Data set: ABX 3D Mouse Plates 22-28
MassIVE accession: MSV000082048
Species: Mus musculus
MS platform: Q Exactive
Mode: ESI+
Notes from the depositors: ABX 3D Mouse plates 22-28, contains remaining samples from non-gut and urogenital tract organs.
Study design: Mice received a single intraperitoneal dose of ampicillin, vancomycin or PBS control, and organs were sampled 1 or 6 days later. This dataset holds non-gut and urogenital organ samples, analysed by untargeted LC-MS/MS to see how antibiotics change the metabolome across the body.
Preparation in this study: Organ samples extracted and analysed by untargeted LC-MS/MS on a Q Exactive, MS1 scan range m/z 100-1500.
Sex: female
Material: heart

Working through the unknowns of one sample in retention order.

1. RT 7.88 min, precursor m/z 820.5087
184.0737  9999 | 86.0966  9545 [C5H12N+] | 637.4437  3296 | 146.9814  2910 [C2H5NaO4P+] | 638.4521  698 | 125.0004  534 | 57.0703  445 [C4H9+] | 74.0597  417 [C3H8NO+] | 201.7672  370 | 75.0449  329
Annotation: Best ion formula, uncertain: C43H76NNaO10P+. Likely class: Glycerophospholipids. Another ion of the same compound would help confirm this. Confidence 0.83.

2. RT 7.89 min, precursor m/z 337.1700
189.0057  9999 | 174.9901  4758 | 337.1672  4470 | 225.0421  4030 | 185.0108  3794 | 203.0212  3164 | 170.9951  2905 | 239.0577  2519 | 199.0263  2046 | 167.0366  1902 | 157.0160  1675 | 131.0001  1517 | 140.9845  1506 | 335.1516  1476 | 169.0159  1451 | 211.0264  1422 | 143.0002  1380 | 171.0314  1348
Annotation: Reads as nickel adduct ion (NiC15H35O2S+). Confidence 0.66.

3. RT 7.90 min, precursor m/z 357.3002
121.1012  9999 [C9H13+] | 135.1169  8344 [C10H15+] | 95.0856  8217 [C7H11+] | 247.2421  7636 [C18H31+] | 81.0701  6772 [C6H9+] | 265.2527  5966 [C18H33O+] | 83.0856  5712 [C6H11+] | 69.0703  5131 [C5H9+] | 97.1014  4775 [C7H13+] | 109.1012  4191 [C8H13+] | 107.0855  4177 [C8H11+] | 149.1325  3950 [C11H17+] | 115.9643  3786 | 93.0701  3479 [C7H9+] | 57.0704  3466 [C4H9+] | 67.0546  3401 [C5H7+] | 339.2905  3130 [C21H39O3+] | 97.0649  2685 [C6H9O+]
Annotation: Tentatively the lipid MG 18:1 (C21H40O4, [M+H]+). Confidence 0.51.
